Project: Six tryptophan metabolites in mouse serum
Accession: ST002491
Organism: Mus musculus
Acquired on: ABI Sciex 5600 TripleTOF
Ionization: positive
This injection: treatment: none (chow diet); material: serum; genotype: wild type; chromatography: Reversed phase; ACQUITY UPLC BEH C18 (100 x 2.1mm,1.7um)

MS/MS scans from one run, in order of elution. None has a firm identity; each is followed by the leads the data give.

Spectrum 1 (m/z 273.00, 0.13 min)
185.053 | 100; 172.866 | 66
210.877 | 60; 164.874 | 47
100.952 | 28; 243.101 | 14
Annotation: Reads as inorganic or metal-containing ion. This scan alone may not settle the call.

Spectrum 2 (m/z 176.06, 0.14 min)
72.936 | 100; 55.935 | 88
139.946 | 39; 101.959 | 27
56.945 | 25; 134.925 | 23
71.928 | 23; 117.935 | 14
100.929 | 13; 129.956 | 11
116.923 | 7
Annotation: Reads as inorganic or metal-containing ion.

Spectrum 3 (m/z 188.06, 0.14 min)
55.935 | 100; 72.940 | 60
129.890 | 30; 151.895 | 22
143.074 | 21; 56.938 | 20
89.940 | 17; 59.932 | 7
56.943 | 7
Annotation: Reads as inorganic or metal-containing ion. This scan alone may not settle the call.

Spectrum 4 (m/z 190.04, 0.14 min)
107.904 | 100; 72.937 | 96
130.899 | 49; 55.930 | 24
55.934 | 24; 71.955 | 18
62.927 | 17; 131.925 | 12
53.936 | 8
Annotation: Reads as inorganic or metal-containing ion. This scan alone may not settle the call.

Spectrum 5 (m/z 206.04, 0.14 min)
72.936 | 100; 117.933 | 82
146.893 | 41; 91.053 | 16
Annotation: Reads as inorganic or metal-containing ion. This scan alone may not settle the call.

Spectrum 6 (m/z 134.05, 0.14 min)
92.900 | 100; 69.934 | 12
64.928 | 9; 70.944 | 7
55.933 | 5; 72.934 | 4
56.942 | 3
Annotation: Reads as inorganic or metal-containing ion.

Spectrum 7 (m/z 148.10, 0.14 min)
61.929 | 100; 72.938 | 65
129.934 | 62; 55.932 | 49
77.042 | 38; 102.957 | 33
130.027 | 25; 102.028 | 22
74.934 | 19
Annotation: Reads as inorganic or metal-containing ion. This scan alone may not settle the call.

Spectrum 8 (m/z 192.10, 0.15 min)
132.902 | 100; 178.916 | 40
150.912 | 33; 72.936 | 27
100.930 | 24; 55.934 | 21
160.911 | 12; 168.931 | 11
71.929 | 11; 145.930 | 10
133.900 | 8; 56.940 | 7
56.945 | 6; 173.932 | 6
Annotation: Reads as inorganic or metal-containing ion.

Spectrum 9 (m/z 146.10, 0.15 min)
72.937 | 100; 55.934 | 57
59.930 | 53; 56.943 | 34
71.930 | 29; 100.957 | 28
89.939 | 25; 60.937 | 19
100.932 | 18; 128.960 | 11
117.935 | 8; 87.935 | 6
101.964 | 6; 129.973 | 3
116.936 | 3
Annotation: Reads as inorganic or metal-containing ion.

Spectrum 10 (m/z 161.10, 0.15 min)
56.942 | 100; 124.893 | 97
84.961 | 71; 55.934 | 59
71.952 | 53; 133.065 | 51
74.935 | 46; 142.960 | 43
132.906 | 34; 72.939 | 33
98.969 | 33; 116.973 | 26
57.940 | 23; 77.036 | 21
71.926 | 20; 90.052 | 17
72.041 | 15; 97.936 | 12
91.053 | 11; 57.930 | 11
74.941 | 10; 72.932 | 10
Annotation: Reads as inorganic or metal-containing ion.

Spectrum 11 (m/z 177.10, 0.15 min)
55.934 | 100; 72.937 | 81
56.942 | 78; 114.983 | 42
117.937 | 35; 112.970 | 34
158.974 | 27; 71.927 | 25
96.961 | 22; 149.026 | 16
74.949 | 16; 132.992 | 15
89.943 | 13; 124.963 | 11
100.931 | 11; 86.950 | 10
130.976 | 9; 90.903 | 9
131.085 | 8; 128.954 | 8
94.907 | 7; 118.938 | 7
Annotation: Reads as inorganic or metal-containing ion.

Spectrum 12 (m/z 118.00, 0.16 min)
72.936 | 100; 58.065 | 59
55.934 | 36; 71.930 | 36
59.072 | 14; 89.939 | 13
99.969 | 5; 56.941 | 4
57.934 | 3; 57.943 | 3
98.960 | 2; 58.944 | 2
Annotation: Reads as inorganic or metal-containing ion.

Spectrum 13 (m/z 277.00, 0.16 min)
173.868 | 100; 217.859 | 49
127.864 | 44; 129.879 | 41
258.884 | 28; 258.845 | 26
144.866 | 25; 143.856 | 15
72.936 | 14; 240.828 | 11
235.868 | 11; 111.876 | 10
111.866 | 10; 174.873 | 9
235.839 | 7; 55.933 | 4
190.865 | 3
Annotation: Reads as inorganic or metal-containing ion.

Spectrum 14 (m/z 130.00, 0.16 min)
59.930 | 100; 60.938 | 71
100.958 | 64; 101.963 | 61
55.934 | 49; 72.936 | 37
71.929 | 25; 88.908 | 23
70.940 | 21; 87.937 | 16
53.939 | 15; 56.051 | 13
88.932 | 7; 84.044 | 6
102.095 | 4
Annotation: Reads as inorganic or metal-containing ion.

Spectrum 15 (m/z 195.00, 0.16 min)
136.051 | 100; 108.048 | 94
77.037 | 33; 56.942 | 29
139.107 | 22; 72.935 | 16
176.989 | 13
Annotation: Reads as inorganic or metal-containing ion. This scan alone may not settle the call.

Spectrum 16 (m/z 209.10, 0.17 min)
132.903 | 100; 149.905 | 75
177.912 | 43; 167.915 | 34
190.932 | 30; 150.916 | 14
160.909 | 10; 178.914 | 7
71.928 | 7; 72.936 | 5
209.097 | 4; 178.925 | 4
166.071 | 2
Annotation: Reads as inorganic or metal-containing ion.

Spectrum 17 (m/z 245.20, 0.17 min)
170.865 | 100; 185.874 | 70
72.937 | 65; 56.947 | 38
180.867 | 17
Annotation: Reads as inorganic or metal-containing ion. This scan alone may not settle the call.

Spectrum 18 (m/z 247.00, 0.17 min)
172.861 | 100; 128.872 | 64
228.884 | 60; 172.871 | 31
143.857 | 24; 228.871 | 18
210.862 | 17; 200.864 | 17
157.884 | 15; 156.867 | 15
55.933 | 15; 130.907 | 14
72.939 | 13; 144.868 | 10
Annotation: Reads as inorganic or metal-containing ion. This scan alone may not settle the call.

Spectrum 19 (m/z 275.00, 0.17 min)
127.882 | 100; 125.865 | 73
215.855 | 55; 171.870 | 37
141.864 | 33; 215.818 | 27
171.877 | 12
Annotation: Reads as inorganic or metal-containing ion.

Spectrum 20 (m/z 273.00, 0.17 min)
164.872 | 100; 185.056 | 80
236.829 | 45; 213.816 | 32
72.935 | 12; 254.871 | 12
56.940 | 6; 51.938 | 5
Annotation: Reads as inorganic or metal-containing ion. This scan alone may not settle the call.

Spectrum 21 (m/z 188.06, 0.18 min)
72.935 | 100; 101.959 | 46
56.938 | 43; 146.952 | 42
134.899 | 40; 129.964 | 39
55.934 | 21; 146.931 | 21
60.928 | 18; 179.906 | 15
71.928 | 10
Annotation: Reads as inorganic or metal-containing ion. This scan alone may not settle the call.

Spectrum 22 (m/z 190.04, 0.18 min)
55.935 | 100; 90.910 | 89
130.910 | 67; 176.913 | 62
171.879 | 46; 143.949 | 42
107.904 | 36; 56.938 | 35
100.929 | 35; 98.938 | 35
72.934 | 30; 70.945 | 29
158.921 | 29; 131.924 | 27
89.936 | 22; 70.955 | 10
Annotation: Reads as inorganic or metal-containing ion. This scan alone may not settle the call.
